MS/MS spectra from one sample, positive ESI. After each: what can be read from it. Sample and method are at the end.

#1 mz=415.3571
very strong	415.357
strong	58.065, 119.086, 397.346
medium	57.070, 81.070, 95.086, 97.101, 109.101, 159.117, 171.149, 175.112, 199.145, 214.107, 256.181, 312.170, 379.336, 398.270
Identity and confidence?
Ion C28H47O2+, likely [M+H]+ of C28H46O2; structure open. RT 9.2 min.
Assigned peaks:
57.070 C4H9+
81.070 C6H9+
95.086 C7H11+
97.101 C7H13+
109.101 C8H13+
119.086 C9H11+
159.117 C12H15+
175.112 C12H15O+
379.336 C28H43+ (loss of 2 H2O)
397.346 C28H45O+ (loss of H2O)
415.357 C28H47O2+ (precursor)
Possible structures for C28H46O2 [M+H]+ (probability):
CC(C)C(C)CCC(C)C1CCC2C3C(C=O)=C4CC(O)CCC4(C)C3CCC12C 0.10
CCC(CCCC1CCC2C3C(=O)C=C4CC(O)CCC4(C)C3CCC12C)C(C)C 0.03
other 0.87

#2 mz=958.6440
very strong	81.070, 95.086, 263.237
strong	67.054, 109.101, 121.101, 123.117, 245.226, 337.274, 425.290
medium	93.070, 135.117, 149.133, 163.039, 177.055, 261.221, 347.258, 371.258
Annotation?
Small ions: 149.133 C11H17+, 135.117 C10H15+, 123.117 C9H15+, 121.101 C9H13+, 109.101 C8H13+, 95.086 C7H11+, 93.070 C7H9+, 81.070 C6H9+, 67.054 C5H7+. Formula: undetermined. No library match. RT 9.2 min.

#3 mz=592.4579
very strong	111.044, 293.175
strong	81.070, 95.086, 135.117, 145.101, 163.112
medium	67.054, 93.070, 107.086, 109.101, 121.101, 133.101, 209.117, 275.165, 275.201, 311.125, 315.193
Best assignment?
Tentative composition C35H62NO6+. RT 9.2 min.
Assigned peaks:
67.054 C5H7+
81.070 C6H9+
93.070 C7H9+
95.086 C7H11+
107.086 C8H11+
109.101 C8H13+
111.044 C6H7O2+
121.101 C9H13+
133.101 C10H13+
135.117 C10H15+
145.101 C11H13+
163.112 C11H15O+
209.117 C12H17O3+
275.165 C17H23O3+
275.201 C18H27O2+
293.175 C17H25O4+

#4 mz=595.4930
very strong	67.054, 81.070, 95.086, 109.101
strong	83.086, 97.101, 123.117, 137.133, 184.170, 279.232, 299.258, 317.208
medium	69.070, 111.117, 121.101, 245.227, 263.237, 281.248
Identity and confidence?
Tentative composition C36H67O6+. RT 9.2 min.
Assigned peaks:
67.054 C5H7+
69.070 C5H9+
81.070 C6H9+
83.086 C6H11+
95.086 C7H11+
97.101 C7H13+
109.101 C8H13+
111.117 C8H15+
121.101 C9H13+
123.117 C9H15+
137.133 C10H17+
245.227 C18H29+
263.237 C18H31O+
279.232 C18H31O2+
281.248 C18H33O2+
299.258 C18H35O3+

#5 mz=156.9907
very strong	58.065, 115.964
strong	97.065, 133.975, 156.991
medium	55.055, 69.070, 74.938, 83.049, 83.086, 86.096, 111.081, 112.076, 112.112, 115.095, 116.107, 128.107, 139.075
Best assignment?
Formula: undetermined. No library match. RT 9.2 min.

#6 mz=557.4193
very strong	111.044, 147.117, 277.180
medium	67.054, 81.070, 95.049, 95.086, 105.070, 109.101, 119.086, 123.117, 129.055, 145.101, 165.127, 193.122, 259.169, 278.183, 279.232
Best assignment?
Formula candidates: C35H57O5+ (97% of fragment height). Assuming C35H57O5+: main product ions: 279.232 C18H31O2+, 277.180 C17H25O3+, 259.169 C17H23O2+, 193.122 C12H17O2+, 165.127 C11H17O+, 147.117 C11H15+, 145.101 C11H13+, 129.055 C6H9O3+, 123.117 C9H15+, 119.086 C9H11+, 111.044 C6H7O2+, 109.101 C8H13+, 105.070 C8H9+, 95.086 C7H11+, 95.049 C6H7O+, 81.070 C6H9+, 67.054 C5H7+. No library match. RT 9.2 min.

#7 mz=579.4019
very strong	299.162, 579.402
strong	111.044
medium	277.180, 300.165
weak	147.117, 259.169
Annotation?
Ion C35H56NaO5+, likely [M+Na]+ of C35H56O5; structure open. This ion alone may not settle the call. RT 9.2 min.
Assigned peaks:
111.044 C6H7O2+
277.180 C17H25O3+
299.162 C17H24NaO3+
579.402 C35H56NaO5+ (precursor)

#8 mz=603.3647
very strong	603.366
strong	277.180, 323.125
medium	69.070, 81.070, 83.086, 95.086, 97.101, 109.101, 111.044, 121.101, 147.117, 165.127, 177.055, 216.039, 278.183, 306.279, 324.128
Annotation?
Ion C36H52NaO6+, likely [M+Na]+ of C36H52O6; structure open. A better scan would help confirm this. RT 9.2 min.
Assigned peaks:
69.070 C5H9+
81.070 C6H9+
83.086 C6H11+
95.086 C7H11+
97.101 C7H13+
109.101 C8H13+
111.044 C6H7O2+
121.101 C9H13+
147.117 C11H15+
165.127 C11H17O+
177.055 C10H9O3+
216.039 C10H9NaO4+•
277.180 C17H25O3+
323.125 C18H20NaO4+
603.366 C36H52NaO6+ (precursor)

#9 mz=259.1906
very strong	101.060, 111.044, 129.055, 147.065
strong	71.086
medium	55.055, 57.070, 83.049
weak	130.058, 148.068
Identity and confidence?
[M+H]+ of C14H26O4; probably Mono(2-ethylhexyl) adipate, CCCCC(CC)COC(=O)CCCCC(=O)O or a near isomer. RT 9.2 min.
Assigned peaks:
55.055 C4H7+
57.070 C4H9+
71.086 C5H11+ (loss of C9H16O4)
83.049 C5H7O+ (loss of C9H20O3)
101.060 C5H9O2+ (loss of C9H18O2)
111.044 C6H7O2+ (loss of C8H20O2)
129.055 C6H9O3+ (loss of C8H18O)
147.065 C6H11O4+ (loss of C8H16)
Possible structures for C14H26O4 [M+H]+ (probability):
Mono(2-ethylhexyl) adipate, CCCCC(CC)COC(=O)CCCCC(=O)O 0.40
Diisobutyl adipate, CC(C)COC(=O)CCCCC(=O)OCC(C)C 0.04
other 0.56

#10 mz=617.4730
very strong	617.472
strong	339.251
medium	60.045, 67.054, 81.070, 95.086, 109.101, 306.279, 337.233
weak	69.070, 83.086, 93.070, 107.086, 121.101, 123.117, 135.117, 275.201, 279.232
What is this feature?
Small ions: 135.117 C10H15+, 123.117 C9H15+, 121.101 C9H13+, 109.101 C8H13+, 107.086 C8H11+, 95.086 C7H11+, 93.070 C7H9+, 83.086 C6H11+, 81.070 C6H9+, 69.070 C5H9+, 67.054 C5H7+, 60.045 C2H6NO+. Formula: undetermined. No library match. RT 9.2 min.

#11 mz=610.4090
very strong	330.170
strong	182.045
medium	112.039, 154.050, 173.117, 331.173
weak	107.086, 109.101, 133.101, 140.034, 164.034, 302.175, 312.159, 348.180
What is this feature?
Tentative composition C37H56NO6+. A better scan would help confirm this. RT 9.3 min.
Assigned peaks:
112.039 C5H6NO2+
140.034 C6H6NO3+
154.050 C7H8NO3+
173.117 C9H17O3+
182.045 C8H8NO4+
302.175 C18H24NO3+
330.170 C19H24NO4+

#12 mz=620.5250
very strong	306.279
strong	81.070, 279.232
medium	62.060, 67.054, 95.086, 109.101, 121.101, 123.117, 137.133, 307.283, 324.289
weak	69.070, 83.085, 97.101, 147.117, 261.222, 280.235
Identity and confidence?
Tentative composition C38H70NO5+. RT 9.3 min.
Assigned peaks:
62.060 C2H8NO+
67.054 C5H7+
69.070 C5H9+
81.070 C6H9+
95.086 C7H11+
97.101 C7H13+
109.101 C8H13+
121.101 C9H13+
123.117 C9H15+
137.133 C10H17+
261.222 C18H29O+
279.232 C18H31O2+
306.279 C20H36NO+
324.289 C20H38NO2+

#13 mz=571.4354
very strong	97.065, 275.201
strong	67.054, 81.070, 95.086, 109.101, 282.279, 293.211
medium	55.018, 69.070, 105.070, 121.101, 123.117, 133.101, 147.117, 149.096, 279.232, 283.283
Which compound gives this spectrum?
Formula candidates: C36H59O5+ (87% of fragment height). Assuming C36H59O5+: assigned ions: 293.211 C18H29O3+, 279.232 C18H31O2+, 275.201 C18H27O2+, 149.096 C10H13O+, 147.117 C11H15+, 133.101 C10H13+, 123.117 C9H15+, 121.101 C9H13+, 109.101 C8H13+, 105.070 C8H9+, 97.065 C6H9O+, 95.086 C7H11+, 81.070 C6H9+, 69.070 C5H9+, 67.054 C5H7+, 55.018 C3H3O+. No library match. RT 9.3 min.

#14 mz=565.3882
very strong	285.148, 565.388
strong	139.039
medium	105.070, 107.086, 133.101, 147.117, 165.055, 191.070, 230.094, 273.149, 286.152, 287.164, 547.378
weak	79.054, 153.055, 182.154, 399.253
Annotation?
Losses from the precursor: H2O to 547.378. Formula candidates: C36H53O5+ (88% of fragment height); C28H57N2O7S+ (97% of fragment height). Assuming C36H53O5+: main product ions: 547.378 C36H51O4+, 287.164 C18H23O3+, 285.148 C18H21O3+, 273.149 C17H21O3+, 191.070 C11H11O3+, 165.055 C9H9O3+, 147.117 C11H15+, 139.039 C7H7O3+, 133.101 C10H13+, 107.086 C8H11+, 105.070 C8H9+. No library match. RT 9.3 min.

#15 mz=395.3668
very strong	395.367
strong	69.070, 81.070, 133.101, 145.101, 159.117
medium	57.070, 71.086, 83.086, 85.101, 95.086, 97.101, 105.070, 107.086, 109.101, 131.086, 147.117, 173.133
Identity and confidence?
Ion C29H47+, likely [M+H-2H2O]+ of C29H50O2; structure open. Class: Steroids and steroid derivatives. RT 9.3 min.
Assigned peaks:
57.070 C4H9+
69.070 C5H9+
71.086 C5H11+
81.070 C6H9+
83.086 C6H11+
85.101 C6H13+
95.086 C7H11+
97.101 C7H13+
105.070 C8H9+
107.086 C8H11+
109.101 C8H13+
131.086 C10H11+
133.101 C10H13+
145.101 C11H13+
147.117 C11H15+
159.117 C12H15+
173.133 C13H17+
395.367 C29H47+ (precursor)

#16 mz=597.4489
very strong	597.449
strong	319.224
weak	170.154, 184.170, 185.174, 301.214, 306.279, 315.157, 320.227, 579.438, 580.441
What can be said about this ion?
Tentative composition C36H62NaO5+. RT 9.3 min.
Assigned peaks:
301.214 C18H30NaO2+
319.224 C18H32NaO3+
579.438 C36H60NaO4+ (loss of H2O)
597.449 C36H62NaO5+ (precursor)
Possible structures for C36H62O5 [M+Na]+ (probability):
CCC=CCC=CCC(O)CCCCCCCCC(=O)OC(CC=CCC=CCC)CCCCCCCCC(=O)O 0.10
CCC=CCCC(O)CC=CCCCCCCCC(=O)OC(CC=CCCCCCCCC(=O)O)CCC=CCC 0.05
other 0.85

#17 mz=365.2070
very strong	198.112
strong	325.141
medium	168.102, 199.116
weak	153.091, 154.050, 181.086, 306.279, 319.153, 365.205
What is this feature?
Formula candidates: C19H29N2O5+ (72% of fragment height). Top candidate: [M+H]+ of C19H28N2O5. Assuming C19H29N2O5+: peaks explained: 198.112 C10H16NO3+, 168.102 C9H14NO2+, 153.091 C9H13O2+. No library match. RT 9.3 min.

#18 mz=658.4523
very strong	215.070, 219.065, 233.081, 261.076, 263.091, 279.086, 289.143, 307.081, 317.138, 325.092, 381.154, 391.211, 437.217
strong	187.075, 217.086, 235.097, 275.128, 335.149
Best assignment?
Tentative composition C35H64NO10+. RT 9.3 min.
Assigned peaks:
187.075 C12H11O2+
215.070 C13H11O3+
217.086 C13H13O3+
219.065 C12H11O4+
233.081 C13H13O4+
235.097 C13H15O4+
261.076 C14H13O5+
263.091 C14H15O5+
275.128 C16H19O4+
279.086 C14H15O6+
289.143 C17H21O4+
307.081 C15H15O7+
317.138 C18H21O5+
325.092 C15H17O8+
335.149 C18H23O6+

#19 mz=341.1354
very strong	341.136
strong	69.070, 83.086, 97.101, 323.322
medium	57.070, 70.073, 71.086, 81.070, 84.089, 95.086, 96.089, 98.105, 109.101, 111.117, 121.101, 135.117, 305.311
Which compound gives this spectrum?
Ion C18H22NaO5+, likely [M+Na]+ of C18H22O5; structure open. RT 9.3 min.
Assigned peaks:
57.070 C4H9+
69.070 C5H9+
71.086 C5H11+
81.070 C6H9+
83.086 C6H11+
95.086 C7H11+
97.101 C7H13+
109.101 C8H13+
111.117 C8H15+
121.101 C9H13+
135.117 C10H15+
341.136 C18H22NaO5+ (precursor)

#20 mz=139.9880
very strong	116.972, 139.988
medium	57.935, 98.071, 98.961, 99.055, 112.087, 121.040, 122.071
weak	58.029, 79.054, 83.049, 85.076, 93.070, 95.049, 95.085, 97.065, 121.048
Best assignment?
Formula: undetermined. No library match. RT 9.3 min.

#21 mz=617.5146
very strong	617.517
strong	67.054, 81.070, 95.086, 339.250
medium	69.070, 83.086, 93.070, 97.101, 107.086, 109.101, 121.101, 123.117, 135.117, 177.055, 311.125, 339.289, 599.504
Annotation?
Tentative composition C39H69O5+. RT 9.3 min.
Assigned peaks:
67.054 C5H7+
69.070 C5H9+
81.070 C6H9+
83.086 C6H11+
93.070 C7H9+
95.086 C7H11+
97.101 C7H13+
107.086 C8H11+
109.101 C8H13+
121.101 C9H13+
123.117 C9H15+
135.117 C10H15+
177.055 C10H9O3+
339.289 C21H39O3+
599.504 C39H67O4+ (loss of H2O)
617.517 C39H69O5+ (precursor)

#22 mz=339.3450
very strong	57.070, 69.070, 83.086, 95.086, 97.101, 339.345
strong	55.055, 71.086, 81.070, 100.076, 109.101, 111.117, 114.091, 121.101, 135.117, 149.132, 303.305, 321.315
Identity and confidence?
Ion C22H44NO+, likely [M+H]+ of C22H43NO; structure open. What was isolated is the M+1 isotope of that ion. RT 9.3 min.

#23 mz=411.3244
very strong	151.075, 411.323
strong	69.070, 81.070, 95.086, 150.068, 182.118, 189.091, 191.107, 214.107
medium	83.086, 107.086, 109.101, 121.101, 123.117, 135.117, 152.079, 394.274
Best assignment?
Small ions: 135.117 C10H15+, 123.117 C9H15+, 121.101 C9H13+, 109.101 C8H13+, 107.086 C8H11+, 95.086 C7H11+, 83.086 C6H11+, 81.070 C6H9+, 69.070 C5H9+. Formula: undetermined. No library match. RT 9.3 min.

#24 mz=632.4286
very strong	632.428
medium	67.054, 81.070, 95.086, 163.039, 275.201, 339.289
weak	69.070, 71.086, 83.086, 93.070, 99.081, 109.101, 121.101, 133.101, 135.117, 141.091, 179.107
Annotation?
Formula candidates: C33H63NO8P+ (100% of fragment height). Top candidate: [M+H]+ of C33H62NO8P. Assuming C33H63NO8P+: assigned ions: 339.289 C21H39O3+, 275.201 C18H27O2+, 179.107 C11H15O2+, 163.039 C9H7O3+, 141.091 C8H13O2+, 135.117 C10H15+, 133.101 C10H13+, 121.101 C9H13+, 109.101 C8H13+, 99.081 C6H11O+, 95.086 C7H11+, 93.070 C7H9+, 83.086 C6H11+, 81.070 C6H9+, 71.086 C5H11+, 69.070 C5H9+, 67.054 C5H7+. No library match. RT 9.4 min.

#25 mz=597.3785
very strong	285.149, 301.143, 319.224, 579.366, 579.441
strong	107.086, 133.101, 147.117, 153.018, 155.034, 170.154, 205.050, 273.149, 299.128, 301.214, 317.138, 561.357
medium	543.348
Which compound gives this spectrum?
Losses from the precursor: 2 H2O to 561.357, 3 H2O to 543.348. Small ions: 170.154 C10H20NO+, 155.034 C7H7O4+, 147.117 C11H15+, 133.101 C10H13+, 107.086 C8H11+. Formula: undetermined. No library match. RT 9.4 min.

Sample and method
Source: Alternaria
Acquired on: Q Exactive
Time: 3 weeks
Extract: ethyl acetate
Method: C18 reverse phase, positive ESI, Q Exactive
Material: fungal culture extract
Data set: Chemical and Genetic Fungal Diversity
Keywords: LCMS, ALTERNARIA
Repository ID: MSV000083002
